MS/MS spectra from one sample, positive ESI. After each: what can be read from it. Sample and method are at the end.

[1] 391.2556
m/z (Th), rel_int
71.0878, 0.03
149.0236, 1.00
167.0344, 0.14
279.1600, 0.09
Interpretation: Formula candidates: C22H35N2O4+ 0.09. RT 15.8 min.

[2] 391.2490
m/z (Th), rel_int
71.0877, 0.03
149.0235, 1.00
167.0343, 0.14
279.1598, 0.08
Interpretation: Formula candidates: C23H35O5+ 0.19. RT 16.6 min.

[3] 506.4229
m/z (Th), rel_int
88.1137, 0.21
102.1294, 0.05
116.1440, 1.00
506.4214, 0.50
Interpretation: Low-mass fragments fit 116.1440 C7H18N+. Formula candidates: C31H56NO4+ 0.18. RT 16.8 min.

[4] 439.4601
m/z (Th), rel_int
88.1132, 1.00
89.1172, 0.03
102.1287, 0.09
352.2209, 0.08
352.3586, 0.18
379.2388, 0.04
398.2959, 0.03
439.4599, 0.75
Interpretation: Low-mass fragments fit 102.1287 C6H16N+, 88.1132 C5H14N+. Formula candidates: C28H59N2O+ 0.19. RT 17.2 min.

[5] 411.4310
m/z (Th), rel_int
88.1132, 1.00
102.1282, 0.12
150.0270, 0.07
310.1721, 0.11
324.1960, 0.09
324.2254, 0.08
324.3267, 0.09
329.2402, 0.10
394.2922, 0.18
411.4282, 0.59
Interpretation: C26H55N2O+; most likely C26H55N2O as [M]+. No structure assigned. A better scan would help confirm this. Estimated probability 0.70. RT 17.4 min.
Ranked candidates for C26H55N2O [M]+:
  0.26 dimethyl-[3-(octadecanoylamino)propyl]-propylazanium, CCCCCCCCCCCCCCCCCC(=O)NCCC[N+](C)(C)CCC
  0.11 diethyl-methyl-[3-(octadecanoylamino)propyl]azanium, CCCCCCCCCCCCCCCCCC(=O)NCCC[N+](C)(CC)CC
  0.03 CCCCCCCCCCCCCCCCCC(=O)NC(CC)[N+](C)(C)CCC (in silico)
  0.60 none of these

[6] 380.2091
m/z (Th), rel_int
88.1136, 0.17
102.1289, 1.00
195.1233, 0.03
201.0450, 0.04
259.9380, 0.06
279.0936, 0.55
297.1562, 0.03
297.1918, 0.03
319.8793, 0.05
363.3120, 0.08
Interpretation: Low-mass fragments fit 102.1289 C6H16N+, 88.1136 C5H14N+. RT 17.5 min.

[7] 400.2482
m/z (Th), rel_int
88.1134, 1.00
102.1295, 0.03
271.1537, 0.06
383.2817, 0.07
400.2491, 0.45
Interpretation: Low-mass fragments fit 88.1134 C5H14N+. Formula candidates: C21H38NO4S+ 0.09. RT 17.7 min.

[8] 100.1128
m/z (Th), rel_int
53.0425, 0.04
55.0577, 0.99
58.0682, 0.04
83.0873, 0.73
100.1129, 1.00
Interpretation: Neutral losses: NH3 to 83.0873. Composition C6H14N+; not identified further. RT 17.8 min.

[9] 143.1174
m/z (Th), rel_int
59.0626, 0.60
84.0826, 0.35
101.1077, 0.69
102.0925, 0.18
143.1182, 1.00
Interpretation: Neutral losses: C2H2O to 101.1077. C7H15N2O+; most likely C7H14N2O as [M+H]+. No structure assigned. RT 17.9 min.

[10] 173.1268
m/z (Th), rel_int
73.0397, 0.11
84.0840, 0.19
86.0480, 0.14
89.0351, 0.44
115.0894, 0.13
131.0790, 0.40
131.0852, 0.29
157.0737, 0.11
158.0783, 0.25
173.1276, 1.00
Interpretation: Best ion formula, uncertain: C8H17N2O2+. This spectrum alone may not be enough to confirm it. RT 17.9 min.

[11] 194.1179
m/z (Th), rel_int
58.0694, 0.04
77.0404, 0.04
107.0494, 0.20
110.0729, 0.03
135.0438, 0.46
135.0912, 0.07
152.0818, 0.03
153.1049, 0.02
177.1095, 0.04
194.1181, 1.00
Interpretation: Composition C11H16NO2+; not identified further. A better scan would help confirm this. Estimated probability 0.97. RT 17.9 min.

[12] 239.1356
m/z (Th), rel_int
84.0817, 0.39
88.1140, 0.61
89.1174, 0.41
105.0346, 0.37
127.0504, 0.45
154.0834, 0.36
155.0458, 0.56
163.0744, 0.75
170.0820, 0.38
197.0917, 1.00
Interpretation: Low-mass fragments fit 84.0817 C5H10N+. RT 17.9 min.

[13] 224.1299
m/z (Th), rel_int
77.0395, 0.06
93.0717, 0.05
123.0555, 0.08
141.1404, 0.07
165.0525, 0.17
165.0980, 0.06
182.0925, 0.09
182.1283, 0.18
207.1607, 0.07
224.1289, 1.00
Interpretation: Best ion formula, uncertain: C12H18NO3+. A better scan would help confirm this. RT 17.9 min.

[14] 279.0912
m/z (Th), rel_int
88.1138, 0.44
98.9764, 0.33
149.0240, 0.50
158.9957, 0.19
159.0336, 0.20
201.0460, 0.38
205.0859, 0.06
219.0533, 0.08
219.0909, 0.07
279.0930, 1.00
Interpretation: Neutral losses: C6H6 to 201.0460. Composition C18H16OP+; not identified further. Much of the strong signal is not assigned to this ion. RT 17.9 min.

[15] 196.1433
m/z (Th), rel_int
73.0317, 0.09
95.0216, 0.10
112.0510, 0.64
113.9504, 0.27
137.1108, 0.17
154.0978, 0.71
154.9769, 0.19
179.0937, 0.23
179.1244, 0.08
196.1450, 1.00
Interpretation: Neutral losses: C3H6 to 154.0978. Best ion formula, uncertain: C10H18N3O+. This ion alone may not settle the call. Estimated probability 0.68. RT 17.9 min.

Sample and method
Species: Homo sapiens
Material: plasma
Clinical group: healthy control
Method: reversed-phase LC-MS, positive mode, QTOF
Treatment: peak exercise
Title: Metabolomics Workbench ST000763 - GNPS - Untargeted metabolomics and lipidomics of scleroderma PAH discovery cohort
